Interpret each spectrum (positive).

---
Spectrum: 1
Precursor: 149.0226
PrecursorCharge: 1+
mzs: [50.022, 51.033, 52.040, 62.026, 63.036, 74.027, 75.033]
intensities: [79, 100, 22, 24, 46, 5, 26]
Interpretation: Tentative composition C8H5O3+. Some main peaks are unassigned, so the spectrum may be mixed. RT 3.1 min.

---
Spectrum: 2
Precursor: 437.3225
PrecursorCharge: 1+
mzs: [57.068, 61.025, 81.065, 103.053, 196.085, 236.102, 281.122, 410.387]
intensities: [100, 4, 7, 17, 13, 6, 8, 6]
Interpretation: Composition C24H46NaO5+; not identified further. Another ion of the same compound would help confirm this. Some main peaks are unassigned, so the spectrum may be mixed. RT 2.9 min.

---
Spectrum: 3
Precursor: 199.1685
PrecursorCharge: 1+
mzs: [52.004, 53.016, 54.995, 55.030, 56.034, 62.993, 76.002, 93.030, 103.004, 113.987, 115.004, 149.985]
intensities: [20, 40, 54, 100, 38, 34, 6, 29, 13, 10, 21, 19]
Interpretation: Tentative composition C12H23O2+. This scan alone may not settle the call. Some main peaks are unassigned, so the spectrum may be mixed. RT 2.8 min.

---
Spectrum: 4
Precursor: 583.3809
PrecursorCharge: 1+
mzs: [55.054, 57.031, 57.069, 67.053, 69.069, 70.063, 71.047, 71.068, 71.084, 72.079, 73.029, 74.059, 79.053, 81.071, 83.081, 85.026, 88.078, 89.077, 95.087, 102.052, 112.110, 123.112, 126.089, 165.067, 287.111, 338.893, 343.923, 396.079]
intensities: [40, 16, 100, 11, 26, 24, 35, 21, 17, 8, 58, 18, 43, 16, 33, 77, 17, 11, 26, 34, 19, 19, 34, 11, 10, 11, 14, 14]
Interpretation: Fragments with one fitting formula: 112.110 C7H14N+, 95.087 C7H11+, 74.059 C3H8NO+, 73.029 C3H5O2+, 71.084 C5H11+, 70.063 C4H8N+, 69.069 C5H9+, 57.069 C4H9+, 55.054 C4H7+. Possible markers: 70.063 (proline immonium). RT 2.8 min.

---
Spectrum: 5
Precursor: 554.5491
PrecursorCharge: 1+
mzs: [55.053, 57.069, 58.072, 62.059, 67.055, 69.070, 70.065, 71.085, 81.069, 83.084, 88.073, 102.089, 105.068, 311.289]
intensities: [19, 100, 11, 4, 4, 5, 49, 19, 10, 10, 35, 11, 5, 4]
label: ["C4H7+", "C4H9+", null, null, "C5H7+", "C5H9+", null, "C5H11+", "C6H9+", "C6H11+", null, null, "C8H9+", null]
Interpretation: Tentative composition C35H72NO3+. RT 3.1 min.

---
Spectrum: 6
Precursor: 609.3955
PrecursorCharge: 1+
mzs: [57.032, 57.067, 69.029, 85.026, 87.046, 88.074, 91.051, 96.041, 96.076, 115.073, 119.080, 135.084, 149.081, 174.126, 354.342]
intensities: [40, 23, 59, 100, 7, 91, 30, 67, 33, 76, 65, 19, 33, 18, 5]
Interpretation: Fragments with one fitting formula: 119.080 C4H11N2O2+, 88.074 C4H10NO+, 57.032 C3H5O+. RT 2.9 min.

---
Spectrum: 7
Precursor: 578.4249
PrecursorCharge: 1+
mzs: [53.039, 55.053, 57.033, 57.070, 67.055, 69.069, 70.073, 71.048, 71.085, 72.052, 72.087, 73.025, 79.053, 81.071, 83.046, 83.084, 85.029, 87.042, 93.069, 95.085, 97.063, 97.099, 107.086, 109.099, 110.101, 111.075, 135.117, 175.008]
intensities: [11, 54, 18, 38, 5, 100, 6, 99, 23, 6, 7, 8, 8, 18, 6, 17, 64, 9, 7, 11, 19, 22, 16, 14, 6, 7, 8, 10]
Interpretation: Candidate ion formulas, none certain: C30H60NO9+ 0.59. Under C30H60NO9+: fragment formulas: 175.008 C2H7O9+, 135.117 C10H15+, 109.099 C8H13+, 107.086 C8H11+, 97.063 C6H9O+, 95.085 C7H11+, 93.069 C7H9+, 85.029 C4H5O2+, 83.084 C6H11+, 81.071 C6H9+, 79.053 C6H7+, 71.085 C5H11+, 71.048 C4H7O+, 69.069 C5H9+, 67.055 C5H7+, 57.070 C4H9+, 57.033 C3H5O+, 55.053 C4H7+, 53.039 C4H5+. RT 2.8 min.

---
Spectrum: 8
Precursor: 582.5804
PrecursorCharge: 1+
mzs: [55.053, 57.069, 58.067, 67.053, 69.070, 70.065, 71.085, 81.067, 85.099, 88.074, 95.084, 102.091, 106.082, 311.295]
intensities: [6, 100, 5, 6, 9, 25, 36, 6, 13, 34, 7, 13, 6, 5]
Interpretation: Candidate ion formulas, none certain: C37H76NO3+ 0.82. Top candidate: [M+H]+ of C37H75NO3. Under C37H76NO3+: peaks explained: 311.295 C20H39O2+, 102.091 C5H12NO+, 95.084 C7H11+, 88.074 C4H10NO+, 71.085 C5H11+, 70.065 C4H8N+, 69.070 C5H9+, 67.053 C5H7+, 57.069 C4H9+, 55.053 C4H7+. RT 3.1 min.

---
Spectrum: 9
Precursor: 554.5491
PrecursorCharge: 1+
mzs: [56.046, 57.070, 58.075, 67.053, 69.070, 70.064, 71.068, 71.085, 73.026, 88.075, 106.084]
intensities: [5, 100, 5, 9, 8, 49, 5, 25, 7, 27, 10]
label: [null, "C4H9+", null, "C5H7+", "C5H9+", null, null, "C5H11+", null, null, null]
Interpretation: Tentative composition C35H72NO3+. RT 3.5 min.

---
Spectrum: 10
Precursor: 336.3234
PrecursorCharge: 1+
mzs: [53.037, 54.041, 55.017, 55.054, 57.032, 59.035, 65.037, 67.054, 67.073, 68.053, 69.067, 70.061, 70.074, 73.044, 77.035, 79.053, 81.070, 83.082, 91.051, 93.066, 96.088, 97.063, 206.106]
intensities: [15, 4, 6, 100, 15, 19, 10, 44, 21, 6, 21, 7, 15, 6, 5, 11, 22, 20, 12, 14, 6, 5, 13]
label: ["C4H5+", null, "C3H3O+", "C4H7+", "C3H5O+", null, "C5H5+", "C5H7+", null, null, null, null, null, null, null, "C6H7+", "C6H9+", null, null, null, null, "C6H9O+", null]
Interpretation: A weak lead: FA 22:2 amide, C22H41NO, [M+H]+. RT 2.9 min.

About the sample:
Source: Antarctic bacteria
Instrument: Agilent QTOF
Medium: IMA
Data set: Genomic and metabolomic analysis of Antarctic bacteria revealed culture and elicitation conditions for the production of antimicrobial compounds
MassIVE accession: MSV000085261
